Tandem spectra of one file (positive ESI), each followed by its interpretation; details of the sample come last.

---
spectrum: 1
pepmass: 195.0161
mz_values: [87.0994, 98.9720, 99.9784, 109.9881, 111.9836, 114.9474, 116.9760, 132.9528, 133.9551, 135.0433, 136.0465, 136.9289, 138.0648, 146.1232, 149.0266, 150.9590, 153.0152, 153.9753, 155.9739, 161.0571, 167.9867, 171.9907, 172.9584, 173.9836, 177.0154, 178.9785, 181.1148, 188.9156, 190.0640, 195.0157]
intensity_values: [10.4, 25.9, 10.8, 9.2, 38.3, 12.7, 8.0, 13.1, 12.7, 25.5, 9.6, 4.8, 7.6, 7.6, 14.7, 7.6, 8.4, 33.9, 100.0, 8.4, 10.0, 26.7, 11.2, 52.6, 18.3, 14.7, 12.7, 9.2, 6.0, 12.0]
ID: Likely inorganic or metal-containing ion. This scan alone may not settle the call. (p = 0.77). Retention time: 1.3 min.

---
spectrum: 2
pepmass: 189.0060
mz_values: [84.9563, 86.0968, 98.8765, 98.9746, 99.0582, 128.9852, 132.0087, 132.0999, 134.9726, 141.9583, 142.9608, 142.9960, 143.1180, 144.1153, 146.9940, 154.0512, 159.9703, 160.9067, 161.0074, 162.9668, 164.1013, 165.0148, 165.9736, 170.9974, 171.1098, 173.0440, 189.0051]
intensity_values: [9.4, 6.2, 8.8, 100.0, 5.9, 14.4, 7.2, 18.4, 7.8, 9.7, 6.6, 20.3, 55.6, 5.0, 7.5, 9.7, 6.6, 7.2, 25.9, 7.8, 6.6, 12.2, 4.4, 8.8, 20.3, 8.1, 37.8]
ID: Mass differences fit C2H4O2 to 128.9852. Retention time: 1.3 min.

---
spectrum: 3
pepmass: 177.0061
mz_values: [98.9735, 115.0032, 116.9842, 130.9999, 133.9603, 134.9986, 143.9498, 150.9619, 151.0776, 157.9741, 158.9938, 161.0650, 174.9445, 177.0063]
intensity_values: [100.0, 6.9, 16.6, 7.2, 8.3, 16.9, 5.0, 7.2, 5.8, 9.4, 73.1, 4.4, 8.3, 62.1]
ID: Likely inorganic or metal-containing ion. (p = 0.80). Retention time: 1.3 min.

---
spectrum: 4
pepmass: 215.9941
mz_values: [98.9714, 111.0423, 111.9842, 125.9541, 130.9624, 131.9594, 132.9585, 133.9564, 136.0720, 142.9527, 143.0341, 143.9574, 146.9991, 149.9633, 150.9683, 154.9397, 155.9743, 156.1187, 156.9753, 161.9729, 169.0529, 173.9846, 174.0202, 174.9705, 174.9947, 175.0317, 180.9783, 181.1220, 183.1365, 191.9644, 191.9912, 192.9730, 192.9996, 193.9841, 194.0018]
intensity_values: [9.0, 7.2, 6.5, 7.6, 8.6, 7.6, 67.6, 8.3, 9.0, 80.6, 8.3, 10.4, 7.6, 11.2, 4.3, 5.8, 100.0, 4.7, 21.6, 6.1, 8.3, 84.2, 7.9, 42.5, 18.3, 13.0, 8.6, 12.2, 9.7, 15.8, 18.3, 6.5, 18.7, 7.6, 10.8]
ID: Best ion formula, uncertain: C7H6NO5S+. This scan alone may not settle the call. (p = 0.58). Retention time: 1.3 min.
Assigned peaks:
- m/z 111.9842 C4H2NOS+
- m/z 132.9585 C3HO4S+ (C4H5NO lost)
- m/z 173.9846 C5H4NO4S+ (C2H2O lost)

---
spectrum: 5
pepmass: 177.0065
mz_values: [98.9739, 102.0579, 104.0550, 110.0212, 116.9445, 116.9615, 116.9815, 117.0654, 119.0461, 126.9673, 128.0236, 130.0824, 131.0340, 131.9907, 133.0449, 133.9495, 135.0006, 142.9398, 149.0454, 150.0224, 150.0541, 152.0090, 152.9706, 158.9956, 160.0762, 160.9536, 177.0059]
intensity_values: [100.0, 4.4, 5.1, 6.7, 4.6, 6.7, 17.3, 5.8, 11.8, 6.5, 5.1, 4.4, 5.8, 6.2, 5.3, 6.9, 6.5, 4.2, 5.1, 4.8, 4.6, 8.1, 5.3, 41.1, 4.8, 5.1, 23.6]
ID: Likely inorganic or metal-containing ion. (p = 0.80). Retention time: 1.3 min.

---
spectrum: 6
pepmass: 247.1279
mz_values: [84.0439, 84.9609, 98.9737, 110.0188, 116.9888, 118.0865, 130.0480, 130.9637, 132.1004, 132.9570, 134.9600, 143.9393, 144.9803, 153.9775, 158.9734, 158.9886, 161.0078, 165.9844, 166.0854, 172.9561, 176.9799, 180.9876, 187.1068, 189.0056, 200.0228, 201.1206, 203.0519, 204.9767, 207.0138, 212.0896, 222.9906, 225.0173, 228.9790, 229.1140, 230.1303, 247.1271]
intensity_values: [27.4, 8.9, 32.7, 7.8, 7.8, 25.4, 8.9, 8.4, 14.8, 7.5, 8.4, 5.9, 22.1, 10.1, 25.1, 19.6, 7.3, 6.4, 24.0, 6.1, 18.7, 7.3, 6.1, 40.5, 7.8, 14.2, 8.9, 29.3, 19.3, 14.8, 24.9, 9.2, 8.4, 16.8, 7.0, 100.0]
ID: Mass differences fit H2O + NH3 to 212.0896, CH2O2 to 201.1206, C2H4O2 to 187.1068. By mass alone: 118.0865 C5H12NO2+, 84.0439 C4H6NO+. Retention time: 1.3 min.

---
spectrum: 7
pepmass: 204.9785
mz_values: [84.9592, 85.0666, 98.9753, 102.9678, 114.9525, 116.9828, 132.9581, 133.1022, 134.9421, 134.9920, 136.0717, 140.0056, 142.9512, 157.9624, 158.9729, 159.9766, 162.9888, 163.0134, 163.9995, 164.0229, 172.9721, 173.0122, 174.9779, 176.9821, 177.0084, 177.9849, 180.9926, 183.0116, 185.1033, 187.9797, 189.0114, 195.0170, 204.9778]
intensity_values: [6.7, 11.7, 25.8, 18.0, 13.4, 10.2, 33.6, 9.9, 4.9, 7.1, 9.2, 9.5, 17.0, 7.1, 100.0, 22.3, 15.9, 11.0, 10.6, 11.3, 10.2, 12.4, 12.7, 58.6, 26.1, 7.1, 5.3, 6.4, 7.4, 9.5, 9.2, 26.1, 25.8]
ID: Likely inorganic or metal-containing ion. This scan alone may not settle the call. (p = 0.75). Retention time: 1.3 min.

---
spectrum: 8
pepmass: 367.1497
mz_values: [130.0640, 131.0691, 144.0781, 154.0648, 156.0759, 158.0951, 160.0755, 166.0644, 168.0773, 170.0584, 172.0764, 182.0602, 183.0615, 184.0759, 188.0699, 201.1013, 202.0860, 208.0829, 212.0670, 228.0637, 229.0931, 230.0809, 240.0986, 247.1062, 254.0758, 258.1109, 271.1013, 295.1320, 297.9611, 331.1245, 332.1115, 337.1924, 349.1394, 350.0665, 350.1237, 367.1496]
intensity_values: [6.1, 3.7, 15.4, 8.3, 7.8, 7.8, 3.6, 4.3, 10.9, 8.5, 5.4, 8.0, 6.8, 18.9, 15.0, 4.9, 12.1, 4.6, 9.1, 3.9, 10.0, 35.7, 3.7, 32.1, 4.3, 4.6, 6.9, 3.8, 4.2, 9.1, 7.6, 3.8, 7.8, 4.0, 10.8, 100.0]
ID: Possibly a dimer of the ion at 184.0759. Mass differences fit H2O to 349.1394, H2O + NH3 to 332.1115. By mass alone: 158.0951 C11H12N+, 130.0640 C9H8N+. Retention time: 1.3 min.

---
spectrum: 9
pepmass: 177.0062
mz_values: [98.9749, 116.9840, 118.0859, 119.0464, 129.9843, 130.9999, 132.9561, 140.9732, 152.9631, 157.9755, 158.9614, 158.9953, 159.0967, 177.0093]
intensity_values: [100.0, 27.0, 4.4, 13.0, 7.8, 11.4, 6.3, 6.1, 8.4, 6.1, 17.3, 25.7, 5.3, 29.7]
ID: Likely inorganic or metal-containing ion. (p = 0.80). Retention time: 1.3 min.

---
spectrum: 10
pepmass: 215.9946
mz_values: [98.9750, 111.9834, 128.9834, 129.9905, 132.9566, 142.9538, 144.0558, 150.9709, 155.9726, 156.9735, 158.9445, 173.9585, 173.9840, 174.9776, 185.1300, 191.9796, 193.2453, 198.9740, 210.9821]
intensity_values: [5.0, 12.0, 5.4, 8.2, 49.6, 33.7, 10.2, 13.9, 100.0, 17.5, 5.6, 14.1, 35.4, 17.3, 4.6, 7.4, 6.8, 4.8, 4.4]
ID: Likely inorganic or metal-containing ion. (p = 0.80). Retention time: 1.3 min.

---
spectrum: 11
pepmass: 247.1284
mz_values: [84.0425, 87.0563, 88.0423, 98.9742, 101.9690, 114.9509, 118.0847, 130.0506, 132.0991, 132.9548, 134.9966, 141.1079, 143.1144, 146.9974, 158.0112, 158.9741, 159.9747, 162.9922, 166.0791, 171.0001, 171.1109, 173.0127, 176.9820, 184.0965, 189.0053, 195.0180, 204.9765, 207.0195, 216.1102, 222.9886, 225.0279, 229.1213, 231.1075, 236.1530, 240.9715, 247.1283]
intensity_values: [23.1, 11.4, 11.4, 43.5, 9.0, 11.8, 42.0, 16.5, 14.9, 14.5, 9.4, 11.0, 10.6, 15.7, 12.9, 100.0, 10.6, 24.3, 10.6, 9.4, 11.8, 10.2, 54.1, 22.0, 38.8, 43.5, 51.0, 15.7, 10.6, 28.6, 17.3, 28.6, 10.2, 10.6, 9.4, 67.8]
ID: Mass differences fit C5H7NO3 to 118.0847. By mass alone: 118.0847 C5H12NO2+. Retention time: 1.3 min.

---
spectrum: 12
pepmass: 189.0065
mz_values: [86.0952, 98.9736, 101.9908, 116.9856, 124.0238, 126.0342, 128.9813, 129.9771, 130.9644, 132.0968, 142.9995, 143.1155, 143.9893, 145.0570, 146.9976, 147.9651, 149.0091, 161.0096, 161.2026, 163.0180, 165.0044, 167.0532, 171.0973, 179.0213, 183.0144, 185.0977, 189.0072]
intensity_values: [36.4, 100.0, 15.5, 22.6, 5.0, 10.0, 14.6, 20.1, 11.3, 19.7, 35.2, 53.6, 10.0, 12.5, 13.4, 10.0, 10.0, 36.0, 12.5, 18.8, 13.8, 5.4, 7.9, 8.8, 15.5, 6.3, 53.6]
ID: Mass differences fit CH2O2 to 142.9995. Retention time: 1.3 min.

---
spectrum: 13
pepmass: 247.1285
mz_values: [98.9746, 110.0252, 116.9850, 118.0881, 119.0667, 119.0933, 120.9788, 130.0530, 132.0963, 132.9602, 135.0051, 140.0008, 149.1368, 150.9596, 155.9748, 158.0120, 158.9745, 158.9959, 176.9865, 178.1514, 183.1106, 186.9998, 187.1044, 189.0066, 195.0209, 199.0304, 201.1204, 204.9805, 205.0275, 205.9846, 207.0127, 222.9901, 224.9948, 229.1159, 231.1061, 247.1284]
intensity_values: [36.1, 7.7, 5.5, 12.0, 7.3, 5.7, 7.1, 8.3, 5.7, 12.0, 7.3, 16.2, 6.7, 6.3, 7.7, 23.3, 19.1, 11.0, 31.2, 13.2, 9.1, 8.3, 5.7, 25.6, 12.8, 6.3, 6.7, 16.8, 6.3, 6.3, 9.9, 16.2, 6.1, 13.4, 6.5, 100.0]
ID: Best ion formula, uncertain: C10H19N2O5+. The call may need more than this one scan. Some main peaks are unassigned, so the spectrum may be mixed. Retention time: 1.3 min.

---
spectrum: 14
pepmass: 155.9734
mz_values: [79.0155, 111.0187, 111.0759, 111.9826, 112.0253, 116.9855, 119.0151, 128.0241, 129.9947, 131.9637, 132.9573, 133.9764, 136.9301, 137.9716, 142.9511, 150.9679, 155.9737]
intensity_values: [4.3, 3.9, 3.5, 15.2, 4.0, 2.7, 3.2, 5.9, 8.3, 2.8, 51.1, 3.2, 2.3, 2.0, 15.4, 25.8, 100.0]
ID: Likely inorganic or metal-containing ion. (p = 0.80). Retention time: 1.3 min.

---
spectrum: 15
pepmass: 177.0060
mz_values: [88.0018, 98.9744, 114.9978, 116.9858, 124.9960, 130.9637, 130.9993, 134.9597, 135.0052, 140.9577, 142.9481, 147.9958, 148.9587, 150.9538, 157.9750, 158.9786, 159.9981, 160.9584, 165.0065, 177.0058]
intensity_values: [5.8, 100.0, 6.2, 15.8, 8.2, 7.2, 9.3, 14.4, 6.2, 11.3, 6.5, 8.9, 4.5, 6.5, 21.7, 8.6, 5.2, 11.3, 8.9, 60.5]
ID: Mass differences fit C3H6 to 134.9597. Formula candidates: C5H6ClN2O3+ (29% of fragment height). Retention time: 1.3 min.

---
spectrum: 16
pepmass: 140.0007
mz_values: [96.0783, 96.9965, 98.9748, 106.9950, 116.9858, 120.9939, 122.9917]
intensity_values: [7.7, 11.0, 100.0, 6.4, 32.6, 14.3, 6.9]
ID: Likely inorganic or metal-containing ion. (p = 0.80). Retention time: 1.3 min.

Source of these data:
Sample origin: Mus musculus
Acquired on: maXis
Health: autism spectrum disorder model
Title: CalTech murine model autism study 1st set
